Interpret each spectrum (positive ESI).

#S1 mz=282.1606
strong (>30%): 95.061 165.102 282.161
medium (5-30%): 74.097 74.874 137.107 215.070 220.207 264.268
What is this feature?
Ion formula probably C17H20N3O+. Retention time: 3.9 min.
Peak formulas, by exact mass: m/z 74.097 C4H12N+; m/z 95.061 C5H7N2+ (C12H13NO lost); m/z 137.107 C8H13N2+ (C9H7NO lost); m/z 165.102 C9H13N2O+ (C8H7N lost); m/z 282.161 C17H20N3O+ (precursor)
Ranked candidates for C17H19N3O [M+H]+: 3-butan-2-yl-6-(1H-indol-3-ylmethyl)-1H-pyrazin-2-one, CCC(C)c1ncc(Cc2c[nH]c3ccccc23)[nH]c1=O: 34%; 6-(1H-indol-3-ylmethyl)-3-(2-methylpropyl)-1H-pyrazin-2-one, CC(C)Cc1ncc(Cc2c[nH]c3ccccc23)[nH]c1=O: 11%; something else: 55%

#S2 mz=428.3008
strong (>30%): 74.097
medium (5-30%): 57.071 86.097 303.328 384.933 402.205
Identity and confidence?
Ion formula probably C23H42NO6+. A better scan would help confirm this. Retention time: 3.9 min.
Peak formulas, by exact mass: m/z 57.071 C4H9+; m/z 74.097 C4H12N+; m/z 86.097 C5H12N+

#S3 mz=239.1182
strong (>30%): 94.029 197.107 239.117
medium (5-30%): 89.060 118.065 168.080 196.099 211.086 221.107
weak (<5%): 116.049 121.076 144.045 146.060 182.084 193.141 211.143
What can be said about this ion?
Likely formula C15H14N2O ([M+H]+, ion C15H15N2O+). Retention time: 3.7 min.
Peak formulas, by exact mass: m/z 94.029 C5H4NO+ (C10H11N lost); m/z 116.049 C8H6N+ (C7H9NO lost); m/z 118.065 C8H8N+ (C7H7NO lost); m/z 144.045 C9H6NO+ (C6H9N lost); m/z 146.060 C9H8NO+ (C6H7N lost); m/z 168.080 C12H10N+ (C3H5NO lost); m/z 197.107 C13H13N2+ (C2H2O lost); m/z 211.086 C13H11N2O+ (C2H4 lost); m/z 221.107 C15H13N2+ (H2O lost); m/z 239.117 C15H15N2O+ (precursor)

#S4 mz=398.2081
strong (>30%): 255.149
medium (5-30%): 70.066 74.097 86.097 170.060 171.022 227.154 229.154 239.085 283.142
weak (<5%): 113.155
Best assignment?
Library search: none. No formula scored well. Small ions: 86.097 C5H12N+, 70.066 C4H8N+. Commonly read as 70.066 (proline immonium), though other structures fit. Retention time: 3.7 min.

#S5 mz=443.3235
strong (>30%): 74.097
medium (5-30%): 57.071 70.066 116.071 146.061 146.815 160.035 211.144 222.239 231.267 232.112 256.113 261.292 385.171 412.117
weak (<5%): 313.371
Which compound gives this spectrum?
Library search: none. No formula scored well. Small ions: 116.071 C5H10NO2+, 74.097 C4H12N+. Retention time: 3.8 min.

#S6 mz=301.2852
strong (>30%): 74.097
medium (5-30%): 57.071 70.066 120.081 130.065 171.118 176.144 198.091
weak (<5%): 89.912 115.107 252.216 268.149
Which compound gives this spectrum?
Ion formula probably C17H37N2O2+. A better scan would help confirm this. Retention time: 3.7 min.
Peak formulas, by exact mass: m/z 57.071 C4H9+; m/z 70.066 C4H8N+; m/z 74.097 C4H12N+; m/z 120.081 C8H10N+ (C9H27NO2 lost)

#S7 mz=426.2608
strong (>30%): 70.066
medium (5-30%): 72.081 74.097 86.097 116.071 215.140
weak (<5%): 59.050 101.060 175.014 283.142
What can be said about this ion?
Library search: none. No formula scored well. Small ions: 116.071 C5H10NO2+, 86.097 C5H12N+, 74.097 C4H12N+, 72.081 C4H10N+. Retention time: 3.7 min.

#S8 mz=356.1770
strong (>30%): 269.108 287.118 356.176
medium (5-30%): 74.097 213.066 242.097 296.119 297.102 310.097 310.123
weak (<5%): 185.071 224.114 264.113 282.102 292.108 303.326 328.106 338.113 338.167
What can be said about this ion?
Ion formula probably C23H22N3O+. Retention time: 3.7 min.
Peak formulas, by exact mass: m/z 74.097 C4H12N+; m/z 242.097 C18H12N+ (C5H10N2O lost); m/z 269.108 C19H13N2+ (C4H9NO lost); m/z 287.118 C19H15N2O+ (C4H7N lost); m/z 296.119 C20H14N3+ (C3H8O lost); m/z 297.102 C20H13N2O+ (C3H9N lost); m/z 310.123 C22H16NO+ (CH6N2 lost); m/z 356.176 C23H22N3O+ (precursor)

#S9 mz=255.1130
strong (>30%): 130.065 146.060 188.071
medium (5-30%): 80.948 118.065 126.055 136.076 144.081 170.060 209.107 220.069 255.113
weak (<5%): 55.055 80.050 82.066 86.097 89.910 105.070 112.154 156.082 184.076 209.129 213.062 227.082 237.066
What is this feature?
Tentatively 3-(1H-indol-3-yl)-2-pyrrol-1-ylpropanoic acid, O=C(O)C(Cc1c[nH]c2ccccc12)n1cccc1 (C15H14N2O2, [M+H]+). Retention time: 3.7 min.
Peak formulas, by exact mass: m/z 80.050 C5H6N+ (C10H9NO2 lost); m/z 82.066 C5H8N+ (C10H7NO2 lost); m/z 118.065 C8H8N+ (C7H7NO2 lost); m/z 126.055 C6H8NO2+ (C9H7N lost); m/z 130.065 C9H8N+ (C6H7NO2 lost); m/z 136.076 C8H10NO+ (C7H5NO lost); m/z 144.081 C10H10N+ (C5H5NO2 lost); m/z 146.060 C9H8NO+ (C6H7NO lost); m/z 170.060 C11H8NO+ (C4H7NO lost); m/z 188.071 C11H10NO2+ (C4H5N lost); m/z 209.107 C14H13N2+ (CH2O2 lost); m/z 227.082 C13H11N2O2+ (C2H4 lost); m/z 255.113 C15H15N2O2+ (precursor)
Ranked candidates for C15H14N2O2 [M+H]+: 3-(1H-indol-3-yl)-2-pyrrol-1-ylpropanoic acid, O=C(O)C(Cc1c[nH]c2ccccc12)n1cccc1: 70%; something else: 30%

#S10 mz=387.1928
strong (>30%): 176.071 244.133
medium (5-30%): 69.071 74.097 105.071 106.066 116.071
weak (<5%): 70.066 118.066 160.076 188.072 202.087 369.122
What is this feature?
Ion formula probably C21H27N2O5+. Retention time: 3.7 min.
Peak formulas, by exact mass: m/z 69.071 C5H9+; m/z 74.097 C4H12N+; m/z 105.071 C8H9+; m/z 106.066 C7H8N+; m/z 116.071 C5H10NO2+; m/z 176.071 C10H10NO2+; m/z 244.133 C15H18NO2+ (C6H9NO3 lost)

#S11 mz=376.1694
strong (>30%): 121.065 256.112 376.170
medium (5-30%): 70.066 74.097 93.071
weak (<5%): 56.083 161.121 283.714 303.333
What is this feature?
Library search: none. Ranked ion formulas (unconfirmed): C19H26N3O3S+, score 0.59; C27H22NO+, score 0.41. The first would be C19H25N3O3S as [M+H]+. If C19H26N3O3S+: assigned ions: 256.112 C11H18N3O2S+, 121.065 C8H9O+, 93.071 C7H9+, 74.097 C4H12N+, 70.066 C4H8N+. Retention time: 3.6 min.

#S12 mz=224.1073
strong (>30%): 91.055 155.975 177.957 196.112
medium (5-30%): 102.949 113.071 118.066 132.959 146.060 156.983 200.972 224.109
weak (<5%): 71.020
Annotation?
Likely formula C15H13NO ([M+H]+, ion C15H14NO+). Retention time: 3.8 min.
Peak formulas, by exact mass: m/z 91.055 C7H7+ (C8H7NO lost); m/z 118.066 C8H8N+ (C7H6O lost); m/z 146.060 C9H8NO+ (C6H6 lost); m/z 196.112 C14H14N+ (CO lost); m/z 224.109 C15H14NO+ (precursor)
Ranked candidates for C15H13NO [M+H]+: 4-phenylmethoxy-1H-indole, c1ccc(COc2cccc3[nH]ccc23)cc1: 13%; 5-phenylmethoxy-1H-indole, c1ccc(COc2ccc3[nH]ccc3c2)cc1: 4%; 7-Benzyloxyindole, c1ccc(COc2cccc3cc[nH]c23)cc1: 4%; something else: 79%

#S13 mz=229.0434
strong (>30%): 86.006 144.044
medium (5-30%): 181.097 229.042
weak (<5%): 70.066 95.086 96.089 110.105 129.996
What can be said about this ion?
[M+H]+ of C12H8N2OS, probably Indothiazinone, O=C(c1nccs1)c1c[nH]c2ccccc12. Retention time: 3.8 min.
Peak formulas, by exact mass: m/z 86.006 C3H4NS+ (C9H5NO lost); m/z 144.044 C9H6NO+ (*C(=O)c1c[nH]c2ccccc12); m/z 229.042 C12H9N2OS+ (precursor)
Ranked candidates for C12H8N2OS [M+H]+: Indothiazinone, O=C(c1nccs1)c1c[nH]c2ccccc12: 80%; something else: 20%

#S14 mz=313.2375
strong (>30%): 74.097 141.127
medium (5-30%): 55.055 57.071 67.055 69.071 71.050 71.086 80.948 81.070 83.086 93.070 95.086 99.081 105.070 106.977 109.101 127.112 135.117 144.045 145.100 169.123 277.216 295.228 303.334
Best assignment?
Likely formula C18H32O4 ([M+H]+, ion C18H33O4+). Retention time: 3.9 min.
Peak formulas, by exact mass: m/z 55.055 C4H7+; m/z 57.071 C4H9+; m/z 67.055 C5H7+; m/z 69.071 C5H9+; m/z 71.050 C4H7O+; m/z 71.086 C5H11+; m/z 81.070 C6H9+; m/z 83.086 C6H11+; m/z 93.070 C7H9+; m/z 95.086 C7H11+; m/z 99.081 C6H11O+; m/z 105.070 C8H9+; m/z 109.101 C8H13+; m/z 127.112 C8H15O+ (C10H18O3 lost); m/z 135.117 C10H15+ (C8H18O4 lost); m/z 141.127 C9H17O+ (C9H16O3 lost); m/z 169.123 C10H17O2+ (C8H16O2 lost); m/z 277.216 C18H29O2+ (2 H2O lost); m/z 295.228 C18H31O3+ (H2O lost)

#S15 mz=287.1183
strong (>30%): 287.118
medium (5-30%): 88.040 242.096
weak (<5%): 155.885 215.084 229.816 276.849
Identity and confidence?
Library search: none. No formula scored well. Precursor loses CH3NO to 242.096. Small ions: 88.040 C3H6NO2+. Retention time: 3.6 min.

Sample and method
Source: Bacillus subtilis
Treatment: untreated control
Study: ChemProp2-Xenobiotic Metabolism
